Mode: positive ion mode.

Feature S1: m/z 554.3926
- High (above 50% of base peak): 184.0739
- Mid (15-50%): 496.3410 [C24H51NO7P+ (C2H6N2 lost)]
- Low (below 15%): 59.0613 [C2H7N2+]; 60.0815; 73.0655; 86.0972 [C5H12N+]; 88.1128 [C5H14N+]; 89.1159; 91.9309; 125.0002 [C2H6O4P+]; 185.0771; 255.1705 [C13H23N2O3+]; 313.2122; 497.3453; 523.3477
Result: Tentative composition C26H57N3O7P+. Confidence 0.72. Eluted at 217 s.

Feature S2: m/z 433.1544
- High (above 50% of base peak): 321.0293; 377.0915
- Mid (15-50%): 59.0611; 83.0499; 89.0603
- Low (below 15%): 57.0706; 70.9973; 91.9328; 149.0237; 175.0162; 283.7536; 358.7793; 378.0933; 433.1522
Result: Mass differences fit C4H8 to 377.0915. By mass alone: 89.0603 C4H9O2+, 59.0611 C2H7N2+, 57.0706 C4H9+. Possible markers: 89.0603 (polyethylene glycol unit). Formula candidates: C20H25N4O5S+ 0.24. Eluted at 213 s.

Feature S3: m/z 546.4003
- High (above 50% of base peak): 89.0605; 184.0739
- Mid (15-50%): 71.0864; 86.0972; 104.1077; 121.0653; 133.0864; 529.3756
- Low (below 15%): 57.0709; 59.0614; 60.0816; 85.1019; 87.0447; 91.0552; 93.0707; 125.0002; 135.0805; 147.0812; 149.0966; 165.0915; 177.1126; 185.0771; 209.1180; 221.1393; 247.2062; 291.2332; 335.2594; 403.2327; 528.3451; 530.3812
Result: Mass differences fit NH3 to 529.3756. By mass alone: 104.1077 C5H14NO+, 89.0605 C4H9O2+, 87.0447 C4H7O2+, 86.0972 C5H12N+, 85.1019 C6H13+, 71.0864 C5H11+, 60.0816 C3H10N+, 59.0614 C2H7N2+, 57.0709 C4H9+. Possible markers: 104.1077 (choline), 89.0605 (polyethylene glycol unit). Eluted at 210 s.

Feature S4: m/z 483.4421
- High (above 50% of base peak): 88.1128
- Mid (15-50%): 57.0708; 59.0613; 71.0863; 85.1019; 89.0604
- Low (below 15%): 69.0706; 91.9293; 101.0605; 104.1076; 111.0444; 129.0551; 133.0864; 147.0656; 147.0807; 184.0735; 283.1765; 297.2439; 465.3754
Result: Composition C30H59O4+; not identified further. A better scan would help confirm this. Much of the strong signal is not assigned to this ion. Eluted at 222 s.

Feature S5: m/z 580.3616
- High (above 50% of base peak): 89.0605; 281.1674 [C17H26ClO+]; 563.3366 [C29H52ClO8+ (NH3 lost)]
- Mid (15-50%): 59.0613; 71.0864 [C5H11+]; 88.1130; 133.0865; 177.1123; 325.1931; 564.3392; 580.3663 [C29H55ClNO8+ precursor]
- Low (below 15%): 57.0706 [C4H9+]; 73.0657; 85.1018 [C6H13+]; 87.0446; 91.9334; 102.1285; 155.0262 [C8H8ClO+]; 169.0419 [C9H10ClO+]; 183.0577 [C10H12ClO+]; 197.0736; 237.2149; 282.1707; 369.2219; 457.9736; 475.2814
Result: Tentative composition C29H55ClNO8+. Confidence 0.64. Eluted at 209 s.
Structure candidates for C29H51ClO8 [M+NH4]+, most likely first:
  CCCCCCCCCc1ccc(OCCOCCOCCOCCOCCOCCOCCO)c(Cl)c1 (in silico), p=0.18
  something else, p=0.82

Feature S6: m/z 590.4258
- High (above 50% of base peak): 59.0613; 89.0605
- Mid (15-50%): 71.0864 [C5H11+]; 102.1283; 121.0653 [C8H9O+]; 133.0864; 291.2331 [C19H31O2+]; 573.4007 [C31H57O9+ (NH3 lost)]; 590.4269 [C31H60NO9+ precursor]
- Low (below 15%): 57.0708 [C4H9+]; 85.1020 [C6H13+]; 86.0971; 87.0450 [C4H7O2+]; 91.0548; 91.9312; 104.1076; 116.1438; 119.0859; 135.0807; 147.0810 [C10H11O+]; 149.0964; 165.0915 [C10H13O2+]; 177.1127; 184.0737 [C9H12O4+•]; 209.1174; 221.1389; 247.2061 [C17H27O+]; 292.2364; 335.2589; 447.2576; 574.4061
Result: Composition C31H60NO9+; not identified further. Confidence 0.90. Eluted at 207 s.

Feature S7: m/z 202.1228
- High (above 50% of base peak): 202.1230 [C13H16NO+ precursor]
- Mid (15-50%): 174.0917 [C11H12NO+ (C2H4 lost)]
- Low (below 15%): 145.0889; 173.0840; 175.0952
Result: [M+H]+ of C13H15NO; best candidate, uncertain: 6-ethoxy-2,4-dimethylquinoline, CCOc1ccc2nc(C)cc(C)c2c1. Class: Quinolines and derivatives. Confidence 0.67. Eluted at 213 s.
Structure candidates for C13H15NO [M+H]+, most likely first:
  6-ethoxy-2,4-dimethylquinoline, CCOc1ccc2nc(C)cc(C)c2c1, p=0.67
  something else, p=0.33

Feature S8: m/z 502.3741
- High (above 50% of base peak): 89.0604; 121.0652 [C8H9O+]; 133.0863; 359.2070 [C18H31O7+ (C9H21N lost)]; 485.3487 [C27H49O7+ (NH3 lost)]
- Mid (15-50%): 57.0708 [C4H9+]; 71.0864 [C5H11+]; 85.1020 [C6H13+]; 165.0915 [C10H13O2+]; 177.1127; 247.2064 [C17H27O+]; 291.2327; 486.3516; 502.3763 [C27H52NO7+ precursor]
- Low (below 15%): 53.9280; 72.0897; 87.0446 [C4H7O2+]; 91.0549 [C7H7+]; 91.9284; 93.0705 [C7H9+]; 134.0896; 135.0810 [C9H11O+]; 147.0808 [C10H11O+]; 149.0964 [C10H13O+]; 209.1181 [C12H17O3+]; 248.2115; 271.1547; 292.2352; 335.2592; 360.2118
Result: Tentatively CCCCCCCCCc1ccc(OCCOCCOCCOCCOCCOCCO)cc1 or a related isomer (C27H48O7, [M+NH4]+). Confidence 0.51. Eluted at 208 s.
Structure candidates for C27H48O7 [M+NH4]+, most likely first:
  CCCCCCC(C)(C)c1ccc(OCCOCCOCCOCCOCCOCCO)cc1, p=0.21
  CCCCCCCCCc1ccc(OCCOCCOCCOCCOCCOCCO)cc1, p=0.14
  something else, p=0.65

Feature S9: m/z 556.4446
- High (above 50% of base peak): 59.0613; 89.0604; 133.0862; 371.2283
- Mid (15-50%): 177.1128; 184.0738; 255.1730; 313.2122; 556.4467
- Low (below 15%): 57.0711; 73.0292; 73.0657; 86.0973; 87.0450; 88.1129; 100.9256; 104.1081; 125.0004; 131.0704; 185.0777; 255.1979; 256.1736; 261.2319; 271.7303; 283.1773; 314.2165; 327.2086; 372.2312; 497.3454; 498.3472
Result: By mass alone: 89.0604 C4H9O2+, 88.1129 C5H14N+, 87.0450 C4H7O2+, 86.0973 C5H12N+, 73.0657 C4H9O+, 59.0613 C2H7N2+. Possible markers: 89.0604 (polyethylene glycol unit). Eluted at 218 s.

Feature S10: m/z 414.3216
- High (above 50% of base peak): 121.0652 [C8H9O+]; 271.1544 [C14H23O5+ (C9H21N lost)]
- Mid (15-50%): 71.0864 [C5H11+]; 85.1020 [C6H13+]; 89.0604; 133.0863; 165.0913 [C10H13O2+]; 397.2955 [C23H41O5+ (NH3 lost)]
- Low (below 15%): 57.0708 [C4H9+]; 90.0637; 91.0550; 93.0706 [C7H9+]; 119.0861; 122.0684; 147.0806 [C10H11O+]; 166.0948; 177.1125; 183.1016; 209.1176 [C12H17O3+]; 227.1280; 247.2061; 272.1578; 291.2324; 398.2989
Result: Ion C23H44NO5+, likely [M+NH4]+ of C23H40O5; structure open. Confidence 0.97. Eluted at 213 s.
Structure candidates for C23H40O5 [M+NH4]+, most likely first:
  CCCCCCC(C)(C)c1ccc(OCCOCCOCCOCCO)cc1, p=0.30
  something else, p=0.70

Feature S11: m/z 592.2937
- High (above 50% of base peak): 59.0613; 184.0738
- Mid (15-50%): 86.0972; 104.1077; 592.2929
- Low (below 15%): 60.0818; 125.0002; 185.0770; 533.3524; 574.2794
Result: By mass alone: 104.1077 C5H14NO+, 86.0972 C5H12N+, 60.0818 C3H10N+, 59.0613 C2H7N2+. Possible markers: 104.1077 (choline). Eluted at 216 s.

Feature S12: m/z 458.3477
- High (above 50% of base peak): 89.0605; 121.0653 [C8H9O+]; 133.0864; 315.1808 [C16H27O6+ (C9H21N lost)]; 441.3220 [C25H45O6+ (NH3 lost)]
- Mid (15-50%): 57.0708 [C4H9+]; 71.0864 [C5H11+]; 85.1019 [C6H13+]; 165.0914 [C10H13O2+]; 247.2062 [C17H27O+]; 291.2326; 442.3254
- Low (below 15%): 87.0448 [C4H7O2+]; 90.0636; 91.0550; 91.9288; 93.0706 [C7H9+]; 119.0498; 119.0859; 122.0684; 134.0898; 135.0809; 147.0807 [C10H11O+]; 149.0964 [C10H13O+]; 163.1121; 166.0948; 177.1130; 209.1175 [C12H17O3+]; 227.1285; 248.2101; 271.1559; 292.2356; 316.1848; 335.2587; 458.3484 [C25H48NO6+ precursor]
Result: Tentatively CCCCCCCCCc1ccc(OCCOCCOCCOCCOCCO)cc1 or a related isomer (C25H44O6, [M+NH4]+). Confidence 0.51. Eluted at 207 s.
Structure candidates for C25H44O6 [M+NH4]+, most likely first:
  CCCCCCC(C)(C)c1ccc(OCCOCCOCCOCCOCCO)cc1, p=0.28
  CCCCCCCCCc1ccc(OCCOCCOCCOCCOCCO)cc1, p=0.14
  something else, p=0.58

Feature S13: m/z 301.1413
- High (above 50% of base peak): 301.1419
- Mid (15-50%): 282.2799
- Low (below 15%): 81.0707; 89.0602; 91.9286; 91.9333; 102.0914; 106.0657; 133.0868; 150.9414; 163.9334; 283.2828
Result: By mass alone: 106.0657 C7H8N+, 89.0602 C4H9O2+, 81.0707 C6H9+. Eluted at 217 s.

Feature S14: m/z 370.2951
- High (above 50% of base peak): 59.0613; 227.1282 [C12H19O4+ (C9H21N lost)]
- Mid (15-50%): 71.0864 [C5H11+]; 121.0653 [C8H9O+]; 165.0913 [C10H13O2+]
- Low (below 15%): 57.0708 [C4H9+]; 85.1019 [C6H13+]; 89.0605; 93.0706 [C7H9+]; 133.0864; 139.0757; 228.1317; 353.2698
Result: Ion C21H40NO4+, likely [M+NH4]+ of C21H36O4; structure open. Confidence 0.98. Eluted at 215 s.
Structure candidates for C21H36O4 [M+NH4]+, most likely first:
  CCCCCCC(C)(C)c1ccc(OCCOCCOCCO)cc1, p=0.23
  CCCCCC(C)(CC)c1ccc(OCCOCCOCCO)cc1, p=0.04
  something else, p=0.73

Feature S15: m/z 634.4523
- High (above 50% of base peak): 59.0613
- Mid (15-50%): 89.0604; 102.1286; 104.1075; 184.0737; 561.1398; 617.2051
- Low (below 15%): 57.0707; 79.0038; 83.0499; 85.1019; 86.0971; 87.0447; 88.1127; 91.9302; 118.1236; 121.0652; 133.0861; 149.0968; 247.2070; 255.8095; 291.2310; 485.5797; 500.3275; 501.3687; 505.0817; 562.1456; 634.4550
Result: Composition C33H64NO10+; not identified further. Much of the strong signal is not assigned to this ion. Eluted at 211 s.

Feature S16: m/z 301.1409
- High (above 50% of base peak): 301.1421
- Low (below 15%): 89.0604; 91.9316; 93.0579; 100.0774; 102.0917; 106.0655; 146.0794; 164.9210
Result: By mass alone: 106.0655 C7H8N+, 100.0774 C5H10NO+, 89.0604 C4H9O2+. Possible markers: 89.0604 (polyethylene glycol unit). Eluted at 207 s.

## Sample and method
Instrument: Q-Exactive
Preparation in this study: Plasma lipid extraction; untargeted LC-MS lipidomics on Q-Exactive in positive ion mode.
Run details: run type: pooled QC
Title: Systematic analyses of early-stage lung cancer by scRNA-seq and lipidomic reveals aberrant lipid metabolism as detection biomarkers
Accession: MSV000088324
